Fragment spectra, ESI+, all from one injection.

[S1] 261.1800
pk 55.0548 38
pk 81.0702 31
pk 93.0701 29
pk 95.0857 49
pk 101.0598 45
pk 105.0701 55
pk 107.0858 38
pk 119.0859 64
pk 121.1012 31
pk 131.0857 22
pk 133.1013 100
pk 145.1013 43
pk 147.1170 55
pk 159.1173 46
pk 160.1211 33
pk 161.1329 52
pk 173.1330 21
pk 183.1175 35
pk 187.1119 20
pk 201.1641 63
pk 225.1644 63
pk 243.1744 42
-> Fragments with one fitting formula: 101.0598 C5H9O2+, 95.0857 C7H11+, 81.0702 C6H9+, 55.0548 C4H7+. No formula scored well. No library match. It comes off at 4.8 min.

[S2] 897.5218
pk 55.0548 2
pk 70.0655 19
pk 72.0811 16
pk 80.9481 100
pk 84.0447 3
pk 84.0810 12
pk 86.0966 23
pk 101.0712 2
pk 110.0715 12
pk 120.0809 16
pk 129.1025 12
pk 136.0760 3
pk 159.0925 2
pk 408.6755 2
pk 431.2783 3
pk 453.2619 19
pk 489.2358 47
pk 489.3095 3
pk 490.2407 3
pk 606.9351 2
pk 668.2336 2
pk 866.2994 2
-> Fragments with one fitting formula: 129.1025 C6H13N2O+, 120.0809 C8H10N+, 110.0715 C5H8N3+, 86.0966 C5H12N+, 84.0810 C5H10N+, 72.0811 C4H10N+, 70.0655 C4H8N+. Commonly read as 120.0809 (phenylalanine immonium), 86.0966 (leucine or isoleucine immonium), 70.0655 (proline immonium), though other structures fit. No formula scored well. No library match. It comes off at 4.8 min.

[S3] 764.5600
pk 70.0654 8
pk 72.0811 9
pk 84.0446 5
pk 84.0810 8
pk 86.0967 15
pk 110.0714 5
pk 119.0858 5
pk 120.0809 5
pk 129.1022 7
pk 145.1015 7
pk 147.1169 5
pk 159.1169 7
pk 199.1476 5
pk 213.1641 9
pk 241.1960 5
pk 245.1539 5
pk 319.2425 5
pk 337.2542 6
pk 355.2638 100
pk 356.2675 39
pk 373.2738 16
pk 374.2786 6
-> Fragments with one fitting formula: 159.1169 C12H15+, 147.1169 C11H15+, 145.1015 C11H13+, 129.1022 C6H13N2O+, 119.0858 C9H11+, 86.0967 C5H12N+, 84.0810 C5H10N+, 72.0811 C4H10N+, 70.0654 C4H8N+. No formula scored well. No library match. It comes off at 4.9 min.

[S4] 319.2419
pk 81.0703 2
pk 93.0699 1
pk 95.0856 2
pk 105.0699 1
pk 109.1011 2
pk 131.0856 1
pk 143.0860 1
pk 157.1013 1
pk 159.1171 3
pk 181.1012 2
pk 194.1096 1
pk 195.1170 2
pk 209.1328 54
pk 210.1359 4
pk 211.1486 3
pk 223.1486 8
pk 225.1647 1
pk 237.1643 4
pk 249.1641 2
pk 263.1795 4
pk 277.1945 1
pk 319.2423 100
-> Best ion formula, uncertain: C24H31+. A better scan would help confirm this. Estimated probability 0.73. It comes off at 5.0 min.
Assigned peaks: 159.1171 C12H15+; 209.1328 C16H17+; 211.1486 C16H19+; 223.1486 C17H19+ loss of C7H12; 237.1643 C18H21+ loss of C6H10; 263.1795 C20H23+ loss of C4H8; 319.2423 precursor

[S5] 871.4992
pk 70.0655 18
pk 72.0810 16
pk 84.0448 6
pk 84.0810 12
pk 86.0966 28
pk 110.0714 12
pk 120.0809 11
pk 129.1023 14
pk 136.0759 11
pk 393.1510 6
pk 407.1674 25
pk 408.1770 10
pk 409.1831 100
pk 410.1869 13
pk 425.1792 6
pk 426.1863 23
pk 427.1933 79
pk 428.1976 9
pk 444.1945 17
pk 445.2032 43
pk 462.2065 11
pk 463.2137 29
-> Fragments with one fitting formula: 136.0759 C8H10NO+, 129.1023 C6H13N2O+, 120.0809 C8H10N+, 110.0714 C5H8N3+, 86.0966 C5H12N+, 84.0810 C5H10N+, 84.0448 C4H6NO+, 72.0810 C4H10N+, 70.0655 C4H8N+. Commonly read as 86.0966 (leucine or isoleucine immonium), 70.0655 (proline immonium), though other structures fit. No formula scored well. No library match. It comes off at 5.0 min.

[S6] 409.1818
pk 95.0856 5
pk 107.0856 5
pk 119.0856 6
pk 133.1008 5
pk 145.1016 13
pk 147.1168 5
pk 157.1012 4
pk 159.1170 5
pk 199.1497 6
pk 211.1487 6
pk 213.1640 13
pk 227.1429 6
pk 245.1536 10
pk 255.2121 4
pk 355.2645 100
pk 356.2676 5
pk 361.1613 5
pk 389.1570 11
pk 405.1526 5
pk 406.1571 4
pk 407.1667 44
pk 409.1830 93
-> Fragments with one fitting formula: 159.1170 C12H15+, 145.1016 C11H13+, 133.1008 C10H13+, 119.0856 C9H11+, 107.0856 C8H11+, 95.0856 C7H11+. No formula scored well. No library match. It comes off at 5.0 min.

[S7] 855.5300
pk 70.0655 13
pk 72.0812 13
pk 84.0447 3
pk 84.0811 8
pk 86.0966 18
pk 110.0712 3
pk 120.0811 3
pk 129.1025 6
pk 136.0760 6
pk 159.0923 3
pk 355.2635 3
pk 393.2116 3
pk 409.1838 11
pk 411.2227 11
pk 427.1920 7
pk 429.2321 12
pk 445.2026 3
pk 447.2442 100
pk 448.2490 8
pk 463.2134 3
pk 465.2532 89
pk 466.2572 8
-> Fragments with one fitting formula: 136.0760 C8H10NO+, 129.1025 C6H13N2O+, 86.0966 C5H12N+, 84.0811 C5H10N+, 72.0812 C4H10N+, 70.0655 C4H8N+. Commonly read as 86.0966 (leucine or isoleucine immonium), though other structures fit. No formula scored well. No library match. It comes off at 5.0 min.

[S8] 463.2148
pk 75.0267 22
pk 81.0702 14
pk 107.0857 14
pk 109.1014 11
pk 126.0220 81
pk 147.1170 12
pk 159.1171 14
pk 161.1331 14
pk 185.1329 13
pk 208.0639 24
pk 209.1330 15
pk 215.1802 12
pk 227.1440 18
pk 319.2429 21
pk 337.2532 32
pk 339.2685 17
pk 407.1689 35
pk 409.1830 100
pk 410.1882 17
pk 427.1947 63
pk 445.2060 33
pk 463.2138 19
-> Mass differences fit H2O to 445.2060, 2 H2O to 427.1947, 3 H2O to 409.1830. Fragments with one fitting formula: 161.1331 C12H17+, 159.1171 C12H15+, 147.1170 C11H15+, 109.1014 C8H13+, 107.0857 C8H11+, 81.0702 C6H9+. No formula scored well. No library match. It comes off at 5.0 min.

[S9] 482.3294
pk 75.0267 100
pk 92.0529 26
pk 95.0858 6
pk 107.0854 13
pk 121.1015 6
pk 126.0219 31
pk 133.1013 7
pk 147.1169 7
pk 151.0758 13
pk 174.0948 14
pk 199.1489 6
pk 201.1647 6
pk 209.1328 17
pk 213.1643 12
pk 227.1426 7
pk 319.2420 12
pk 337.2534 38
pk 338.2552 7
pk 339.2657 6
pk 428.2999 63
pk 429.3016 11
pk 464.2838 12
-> Tentatively CSCCNC(=O)CCC(C)C1CCC2C3C(O)CC4CC(O)CCC4(C)C3CC(O)C12C or a related isomer (C27H47NO4S, [M+H]+). Estimated probability 0.52. It comes off at 5.1 min.
Assigned peaks: 75.0267 C3H7S+; 92.0529 C3H10NS+; 95.0858 C7H11+; 107.0854 C8H11+; 121.1015 C9H13+; 126.0219 C2H8NO3S+; 133.1013 C10H13+; 147.1169 C11H15+; 151.0758 C9H11O2+; 174.0948 C8H16NOS+; 199.1489 C15H19+; 201.1647 C15H21+; 209.1328 C16H17+; 213.1643 C16H21+; 227.1426 C16H19O+; 319.2420 C24H31+; 337.2534 C24H33O+; 428.2999 C27H42NOS+ loss of 3 H2O
Candidates for C27H47NO4S [M+H]+, with the chance of each: CSCCNC(=O)CCC(C)C1CCC2C3C(O)CC4CC(O)CCC4(C)C3CC(O)C12C: 0.40; CSCCNC(=O)CCC(C)C1CCC2C3C(O)C(O)C4CC(O)CCC4(C)C3CCC12C: 0.13; not listed: 0.47

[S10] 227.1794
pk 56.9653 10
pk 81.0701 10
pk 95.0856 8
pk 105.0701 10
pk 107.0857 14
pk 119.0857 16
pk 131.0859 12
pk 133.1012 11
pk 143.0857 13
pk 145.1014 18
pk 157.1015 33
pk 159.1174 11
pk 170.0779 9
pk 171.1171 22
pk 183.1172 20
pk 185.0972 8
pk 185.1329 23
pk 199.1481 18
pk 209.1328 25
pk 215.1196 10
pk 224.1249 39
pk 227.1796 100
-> Best ion formula, uncertain: C17H23+. Estimated probability 0.65. It comes off at 5.1 min.
Assigned peaks: 81.0701 C6H9+; 95.0856 C7H11+; 105.0701 C8H9+; 107.0857 C8H11+; 119.0857 C9H11+; 131.0859 C10H11+ loss of C7H12; 133.1012 C10H13+ loss of C7H10; 143.0857 C11H11+ loss of C6H12; 145.1014 C11H13+ loss of C6H10; 157.1015 C12H13+ loss of C5H10; 159.1174 C12H15+ loss of C5H8; 171.1171 C13H15+ loss of C4H8; 183.1172 C14H15+ loss of C3H8; 185.1329 C14H17+ loss of C3H6; 199.1481 C15H19+ loss of C2H4; 227.1796 precursor

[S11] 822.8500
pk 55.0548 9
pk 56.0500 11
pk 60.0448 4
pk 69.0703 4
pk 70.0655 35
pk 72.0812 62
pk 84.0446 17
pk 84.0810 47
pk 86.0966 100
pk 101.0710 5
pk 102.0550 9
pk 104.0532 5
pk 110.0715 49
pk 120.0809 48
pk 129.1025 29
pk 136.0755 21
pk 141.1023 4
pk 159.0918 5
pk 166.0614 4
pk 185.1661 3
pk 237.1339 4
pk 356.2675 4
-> Fragments with one fitting formula: 159.0918 C10H11N2+, 136.0755 C8H10NO+, 129.1025 C6H13N2O+, 120.0809 C8H10N+, 110.0715 C5H8N3+, 102.0550 C4H8NO2+, 86.0966 C5H12N+, 84.0810 C5H10N+, 84.0446 C4H6NO+, 72.0812 C4H10N+, 70.0655 C4H8N+, 56.0500 C3H6N+, 55.0548 C4H7+. Commonly read as 136.0755 (tyrosine immonium), 120.0809 (phenylalanine immonium), 110.0715 (histidine immonium), though other structures fit. No formula scored well. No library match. It comes off at 5.1 min.

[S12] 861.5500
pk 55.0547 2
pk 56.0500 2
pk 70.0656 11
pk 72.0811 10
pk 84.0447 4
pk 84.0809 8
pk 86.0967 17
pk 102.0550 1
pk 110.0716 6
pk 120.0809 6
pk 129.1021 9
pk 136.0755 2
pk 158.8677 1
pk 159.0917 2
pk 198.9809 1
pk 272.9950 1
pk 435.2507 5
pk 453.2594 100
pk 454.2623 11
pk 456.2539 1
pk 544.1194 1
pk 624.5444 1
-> Fragments with one fitting formula: 129.1021 C6H13N2O+, 120.0809 C8H10N+, 110.0716 C5H8N3+, 86.0967 C5H12N+, 84.0809 C5H10N+, 72.0811 C4H10N+, 70.0656 C4H8N+. Commonly read as 86.0967 (leucine or isoleucine immonium), though other structures fit. No formula scored well. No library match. It comes off at 5.1 min.

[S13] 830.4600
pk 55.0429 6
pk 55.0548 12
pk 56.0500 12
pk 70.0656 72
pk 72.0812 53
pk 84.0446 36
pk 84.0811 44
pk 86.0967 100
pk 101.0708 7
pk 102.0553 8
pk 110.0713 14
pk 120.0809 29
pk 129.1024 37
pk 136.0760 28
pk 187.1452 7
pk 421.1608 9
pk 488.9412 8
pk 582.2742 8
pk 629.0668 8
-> Fragments with one fitting formula: 136.0760 C8H10NO+, 129.1024 C6H13N2O+, 120.0809 C8H10N+, 110.0713 C5H8N3+, 102.0553 C4H8NO2+, 101.0708 C4H9N2O+, 86.0967 C5H12N+, 84.0811 C5H10N+, 84.0446 C4H6NO+, 72.0812 C4H10N+, 70.0656 C4H8N+, 56.0500 C3H6N+, 55.0548 C4H7+. Commonly read as 136.0760 (tyrosine immonium), 120.0809 (phenylalanine immonium), 86.0967 (leucine or isoleucine immonium), though other structures fit. No formula scored well. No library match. It comes off at 5.1 min.

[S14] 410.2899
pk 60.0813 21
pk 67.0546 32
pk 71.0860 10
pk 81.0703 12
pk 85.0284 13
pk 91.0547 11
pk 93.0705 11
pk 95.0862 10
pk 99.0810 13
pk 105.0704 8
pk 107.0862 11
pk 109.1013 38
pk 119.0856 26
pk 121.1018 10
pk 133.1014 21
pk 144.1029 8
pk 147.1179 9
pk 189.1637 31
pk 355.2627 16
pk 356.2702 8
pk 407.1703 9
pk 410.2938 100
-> Tentative formulas, best first: C23H40NO5+ (score 0.85, explains 84%). If C23H40NO5+: fragment formulas: 189.1637 C14H21+, 147.1179 C11H15+, 144.1029 C7H14NO2+, 133.1014 C10H13+, 121.1018 C9H13+, 119.0856 C9H11+, 109.1013 C8H13+, 107.0862 C8H11+, 105.0704 C8H9+, 99.0810 C6H11O+, 95.0862 C7H11+, 93.0705 C7H9+, 91.0547 C7H7+, 85.0284 C4H5O2+, 81.0703 C6H9+, 71.0860 C5H11+, 67.0546 C5H7+, 60.0813 C3H10N+. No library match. It comes off at 5.1 min.

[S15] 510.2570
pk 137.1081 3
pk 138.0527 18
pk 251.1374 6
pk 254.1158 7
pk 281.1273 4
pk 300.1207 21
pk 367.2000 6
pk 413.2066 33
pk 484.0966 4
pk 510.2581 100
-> C26H37N3NaO6+; most likely C26H37N3O6 as [M+Na]+. No structure assigned. Class: Carboxylic acids and derivatives. Estimated probability 0.82. It comes off at 5.1 min.
Assigned peaks: 137.1081 C8H13N2+; 138.0527 C5H9NNaO2+; 251.1374 C11H20N2NaO3+; 254.1158 C14H17NNaO2+; 281.1273 C15H18N2NaO2+; 300.1207 C15H19NNaO4+; 367.2000 C20H28N2NaO3+; 510.2581 precursor

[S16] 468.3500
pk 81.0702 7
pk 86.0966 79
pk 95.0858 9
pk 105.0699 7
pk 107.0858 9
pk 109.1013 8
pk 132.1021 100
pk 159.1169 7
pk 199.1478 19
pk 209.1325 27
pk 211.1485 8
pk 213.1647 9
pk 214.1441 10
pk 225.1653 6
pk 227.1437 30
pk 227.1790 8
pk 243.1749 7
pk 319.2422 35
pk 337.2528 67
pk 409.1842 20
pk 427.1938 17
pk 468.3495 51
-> C30H46NO3+; most likely C30H49NO5 as [M+H-2H2O]+. No structure assigned. Estimated probability 0.87. It comes off at 5.2 min.
Assigned peaks: 81.0702 C6H9+; 86.0966 C5H12N+; 95.0858 C7H11+; 105.0699 C8H9+; 107.0858 C8H11+; 109.1013 C8H13+; 132.1021 C6H14NO2+; 159.1169 C12H15+; 199.1478 C15H19+; 209.1325 C16H17+; 211.1485 C16H19+; 213.1647 C16H21+; 214.1441 C11H20NO3+; 227.1437 C16H19O+; 227.1790 C17H23+; 243.1749 C17H23O+; 319.2422 C24H31+; 337.2528 C24H33O+; 468.3495 precursor

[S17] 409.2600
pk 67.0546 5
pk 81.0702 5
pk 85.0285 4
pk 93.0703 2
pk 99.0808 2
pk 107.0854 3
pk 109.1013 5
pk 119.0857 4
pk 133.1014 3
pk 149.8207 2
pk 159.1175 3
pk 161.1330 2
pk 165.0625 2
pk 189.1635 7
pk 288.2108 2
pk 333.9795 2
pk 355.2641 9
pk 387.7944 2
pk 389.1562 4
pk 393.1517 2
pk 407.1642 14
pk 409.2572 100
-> Fragments with one fitting formula: 161.1330 C12H17+, 159.1175 C12H15+, 133.1014 C10H13+, 119.0857 C9H11+, 109.1013 C8H13+, 107.0854 C8H11+, 99.0808 C6H11O+, 93.0703 C7H9+, 85.0285 C4H5O2+, 81.0702 C6H9+, 67.0546 C5H7+. No formula scored well. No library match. It comes off at 5.2 min.

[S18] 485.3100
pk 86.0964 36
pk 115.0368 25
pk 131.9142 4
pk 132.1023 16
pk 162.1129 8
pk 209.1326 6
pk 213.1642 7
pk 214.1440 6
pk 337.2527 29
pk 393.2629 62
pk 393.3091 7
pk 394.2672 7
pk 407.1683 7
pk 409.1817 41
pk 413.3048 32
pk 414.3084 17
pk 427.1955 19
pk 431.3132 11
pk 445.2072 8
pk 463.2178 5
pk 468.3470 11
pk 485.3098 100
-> Fragments with one fitting formula: 162.1129 C7H16NO3+, 132.1023 C6H14NO2+, 86.0964 C5H12N+. Commonly read as 86.0964 (leucine or isoleucine immonium), though other structures fit. No formula scored well. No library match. It comes off at 5.2 min.

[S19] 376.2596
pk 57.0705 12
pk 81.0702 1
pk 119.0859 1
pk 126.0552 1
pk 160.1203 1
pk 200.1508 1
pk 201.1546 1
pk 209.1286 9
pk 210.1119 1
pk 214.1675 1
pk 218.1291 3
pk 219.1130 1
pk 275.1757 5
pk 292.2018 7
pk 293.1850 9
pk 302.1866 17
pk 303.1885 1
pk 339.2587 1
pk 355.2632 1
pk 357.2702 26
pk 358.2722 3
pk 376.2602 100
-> Best ion formula, uncertain: C21H34N3O3+. Estimated probability 0.81. It comes off at 5.2 min.
Assigned peaks: 57.0705 C4H9+; 209.1286 C11H17N2O2+; 218.1291 C12H16N3O+; 275.1757 C16H23N2O2+; 292.2018 C16H26N3O2+ loss of C5H8O; 302.1866 C17H24N3O2+ loss of C4H10O; 376.2602 precursor

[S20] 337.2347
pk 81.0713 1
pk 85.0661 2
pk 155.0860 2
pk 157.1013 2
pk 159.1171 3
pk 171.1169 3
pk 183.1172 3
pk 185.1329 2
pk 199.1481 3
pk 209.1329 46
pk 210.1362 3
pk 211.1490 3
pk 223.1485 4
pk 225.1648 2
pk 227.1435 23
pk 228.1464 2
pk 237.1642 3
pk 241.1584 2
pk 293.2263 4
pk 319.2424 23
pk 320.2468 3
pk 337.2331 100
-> No formula scored well. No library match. It comes off at 5.2 min.

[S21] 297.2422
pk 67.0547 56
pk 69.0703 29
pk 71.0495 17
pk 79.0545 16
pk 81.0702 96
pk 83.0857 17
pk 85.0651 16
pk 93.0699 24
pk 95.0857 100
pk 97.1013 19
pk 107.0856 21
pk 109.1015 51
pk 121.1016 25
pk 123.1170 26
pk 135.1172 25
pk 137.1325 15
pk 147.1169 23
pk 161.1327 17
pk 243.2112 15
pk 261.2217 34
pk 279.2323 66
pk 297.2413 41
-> Tentatively the lipid FA 18:1;O2 (C18H34O4, [M+H-H2O]+). Estimated probability 0.55. It comes off at 5.2 min.
Assigned peaks: 67.0547 C5H7+; 69.0703 C5H9+; 71.0495 C4H7O+; 79.0545 C6H7+; 81.0702 C6H9+; 83.0857 C6H11+; 85.0651 C5H9O+; 93.0699 C7H9+; 95.0857 C7H11+; 97.1013 C7H13+; 107.0856 C8H11+; 109.1015 C8H13+; 121.1016 C9H13+; 123.1170 C9H15+; 135.1172 C10H15+; 137.1325 C10H17+; 147.1169 C11H15+; 161.1327 C12H17+; 243.2112 C18H27+ loss of 3 H2O; 261.2217 C18H29O+ loss of 2 H2O; 279.2323 C18H31O2+ loss of H2O; 297.2413 precursor

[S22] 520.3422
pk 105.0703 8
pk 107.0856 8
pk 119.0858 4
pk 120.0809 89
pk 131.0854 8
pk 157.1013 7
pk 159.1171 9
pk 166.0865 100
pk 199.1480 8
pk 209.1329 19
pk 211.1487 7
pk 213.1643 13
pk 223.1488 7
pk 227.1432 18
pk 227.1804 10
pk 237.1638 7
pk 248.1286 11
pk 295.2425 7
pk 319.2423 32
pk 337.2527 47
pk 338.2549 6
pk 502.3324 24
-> [M+H-2H2O]+ of C33H49NO6, probably Phe-CA, CC(CCC(=O)NC(Cc1ccccc1)C(=O)O)C1CCC2C3C(O)CC4CC(O)CCC4(C)C3CC(O)C12C. Class: Steroids and steroid derivatives. Estimated probability 0.86. It comes off at 5.2 min.
Assigned peaks: 105.0703 C8H9+; 107.0856 C8H11+; 119.0858 C9H11+; 120.0809 C8H10N+ phenylalanine immonium; 131.0854 C10H11+; 157.1013 C12H13+; 159.1171 C12H15+; 166.0865 C9H12NO2+ (piece *NC(Cc1ccccc1)C(=O)O); 199.1480 C15H19+; 209.1329 C16H17+; 211.1487 C16H19+; 213.1643 C16H21+; 223.1488 C17H19+; 227.1432 C16H19O+; 227.1804 C17H23+; 237.1638 C18H21+; 248.1286 C14H18NO3+ (piece *C(C)CCC(=O)NC(Cc1ccccc1)C(=O)O); 295.2425 C22H31+; 319.2423 C24H31+; 337.2527 C24H33O+; 502.3324 C33H44NO3+ loss of H2O
Candidates for C33H49NO6 [M+H-2H2O]+, with the chance of each: Phe-CA, CC(CCC(=O)NC(Cc1ccccc1)C(=O)O)C1CCC2C3C(O)CC4CC(O)CCC4(C)C3CC(O)C12C: 0.86; not listed: 0.14

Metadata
Source: Mus musculus
Instrument: Q Exactive
Preparation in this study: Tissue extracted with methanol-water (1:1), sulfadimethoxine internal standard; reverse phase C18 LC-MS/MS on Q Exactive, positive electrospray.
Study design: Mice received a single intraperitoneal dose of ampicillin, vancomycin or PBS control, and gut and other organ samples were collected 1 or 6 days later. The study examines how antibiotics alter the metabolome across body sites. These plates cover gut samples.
Run details: extract: methanol-water (1:1); method: reverse phase C18, positive ESI, Q Exactive; material: ileum
Data set: ABX 3D Mouse Plates 1-16
